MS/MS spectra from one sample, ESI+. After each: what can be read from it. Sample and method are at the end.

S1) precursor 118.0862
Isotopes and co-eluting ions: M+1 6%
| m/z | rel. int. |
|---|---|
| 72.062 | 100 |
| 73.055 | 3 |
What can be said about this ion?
Tentative composition C5H12NO2+. Some main peaks are unassigned, so the spectrum may be mixed. It comes off at 7.3 min. Collision energy 35.

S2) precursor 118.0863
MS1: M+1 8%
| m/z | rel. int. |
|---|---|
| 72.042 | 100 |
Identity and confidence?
Tentative composition C5H12NO2+. Some main peaks are unassigned, so the spectrum may be mixed. It comes off at 8.5 min. Collision energy 35.

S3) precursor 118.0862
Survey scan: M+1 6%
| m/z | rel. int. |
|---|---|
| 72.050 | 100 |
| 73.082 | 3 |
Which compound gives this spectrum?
Tentative composition C5H12NO2+. Some main peaks are unassigned, so the spectrum may be mixed. It comes off at 7.2 min. Collision energy 35.

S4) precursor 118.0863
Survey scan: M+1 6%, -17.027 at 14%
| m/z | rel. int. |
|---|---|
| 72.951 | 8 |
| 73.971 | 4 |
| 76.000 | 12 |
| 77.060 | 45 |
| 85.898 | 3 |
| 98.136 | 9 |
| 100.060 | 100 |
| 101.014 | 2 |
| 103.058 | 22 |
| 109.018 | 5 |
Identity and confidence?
Tentative composition C5H12NO2+. Some main peaks are unassigned, so the spectrum may be mixed. It comes off at 7.5 min. Collision energy 35.

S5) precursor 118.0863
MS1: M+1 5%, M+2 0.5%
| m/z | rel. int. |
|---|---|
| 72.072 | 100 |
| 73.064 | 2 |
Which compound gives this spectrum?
Tentative composition C5H12NO2+. Some main peaks are unassigned, so the spectrum may be mixed. It comes off at 7.4 min. Collision energy 35.

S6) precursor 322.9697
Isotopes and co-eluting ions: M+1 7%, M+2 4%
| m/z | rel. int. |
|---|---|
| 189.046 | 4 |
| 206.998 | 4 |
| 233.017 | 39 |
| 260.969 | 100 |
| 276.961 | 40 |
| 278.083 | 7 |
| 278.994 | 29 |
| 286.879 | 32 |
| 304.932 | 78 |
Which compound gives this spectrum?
Likely inorganic or metal-containing ion. A better scan would help confirm this. It comes off at 7.2 min. Collision energy 35.

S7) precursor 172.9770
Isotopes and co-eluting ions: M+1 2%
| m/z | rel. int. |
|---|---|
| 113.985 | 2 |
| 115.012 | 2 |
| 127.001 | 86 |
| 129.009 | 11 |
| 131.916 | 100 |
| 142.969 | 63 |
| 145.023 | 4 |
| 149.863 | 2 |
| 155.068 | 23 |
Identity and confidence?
Likely inorganic or metal-containing ion. A better scan would help confirm this. It comes off at 7.5 min. Collision energy 35.

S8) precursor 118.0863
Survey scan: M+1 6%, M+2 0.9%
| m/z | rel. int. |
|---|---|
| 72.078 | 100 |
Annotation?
The ion is C5H12NO2+. A better scan would help confirm this. It comes off at 8.5 min. Collision energy 35.

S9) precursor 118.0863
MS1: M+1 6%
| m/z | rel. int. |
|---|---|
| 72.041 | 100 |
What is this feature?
The ion is C5H12NO2+. A better scan would help confirm this. Some main peaks are unassigned, so the spectrum may be mixed. It comes off at 8.5 min. Collision energy 35.

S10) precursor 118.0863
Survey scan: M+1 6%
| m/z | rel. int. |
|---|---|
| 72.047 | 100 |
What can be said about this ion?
The ion is C5H12NO2+. A better scan would help confirm this. Some main peaks are unassigned, so the spectrum may be mixed. It comes off at 8.4 min. Collision energy 35.

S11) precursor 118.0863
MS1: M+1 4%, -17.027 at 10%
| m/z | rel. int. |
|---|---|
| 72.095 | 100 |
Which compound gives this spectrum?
Tentative composition C5H12NO2+. A better scan would help confirm this. It comes off at 8.4 min. Collision energy 35.

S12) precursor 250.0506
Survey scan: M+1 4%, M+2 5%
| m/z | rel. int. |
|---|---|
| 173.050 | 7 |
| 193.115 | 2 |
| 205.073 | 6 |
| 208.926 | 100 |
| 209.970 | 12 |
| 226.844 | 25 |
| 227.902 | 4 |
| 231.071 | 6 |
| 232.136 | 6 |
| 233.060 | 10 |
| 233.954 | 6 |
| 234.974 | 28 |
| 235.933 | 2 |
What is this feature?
Likely inorganic or metal-containing ion. A better scan would help confirm this. It comes off at 9.3 min. Collision energy 35.

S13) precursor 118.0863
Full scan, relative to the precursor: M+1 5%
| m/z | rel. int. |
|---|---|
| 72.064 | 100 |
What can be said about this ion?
Tentative composition C5H12NO2+. A better scan would help confirm this. Some main peaks are unassigned, so the spectrum may be mixed. It comes off at 7.4 min. Collision energy 35.

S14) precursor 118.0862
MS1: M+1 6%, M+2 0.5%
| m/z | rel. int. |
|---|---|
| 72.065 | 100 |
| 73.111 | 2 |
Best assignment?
Tentative composition C5H12NO2+. A better scan would help confirm this. Some main peaks are unassigned, so the spectrum may be mixed. It comes off at 7.3 min. Collision energy 35.

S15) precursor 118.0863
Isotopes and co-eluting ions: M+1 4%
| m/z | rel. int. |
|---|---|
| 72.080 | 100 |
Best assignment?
The ion is C5H12NO2+. It comes off at 8.6 min. Collision energy 35.
Peak formulas, by exact mass: 72.080: C4H10N+ loss of CH2O2

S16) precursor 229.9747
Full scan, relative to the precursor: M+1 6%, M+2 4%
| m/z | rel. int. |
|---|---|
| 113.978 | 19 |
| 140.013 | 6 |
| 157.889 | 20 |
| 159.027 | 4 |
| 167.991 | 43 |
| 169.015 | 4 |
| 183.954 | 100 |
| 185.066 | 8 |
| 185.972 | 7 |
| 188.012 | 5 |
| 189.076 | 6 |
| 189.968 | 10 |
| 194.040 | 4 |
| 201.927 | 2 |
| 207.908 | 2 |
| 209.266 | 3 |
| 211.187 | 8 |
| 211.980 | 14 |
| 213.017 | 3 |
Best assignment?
Likely inorganic or metal-containing ion. A better scan would help confirm this. It comes off at 8.2 min. Collision energy 35.

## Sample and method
Listed for the study as a whole: Physcomitrium patens, blank sample
Acquired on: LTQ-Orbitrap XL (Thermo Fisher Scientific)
Sample: treatment: 34S treatment; strain: Gransden; organism: Physcomitrium patens; tissue: gametophore
Dataset: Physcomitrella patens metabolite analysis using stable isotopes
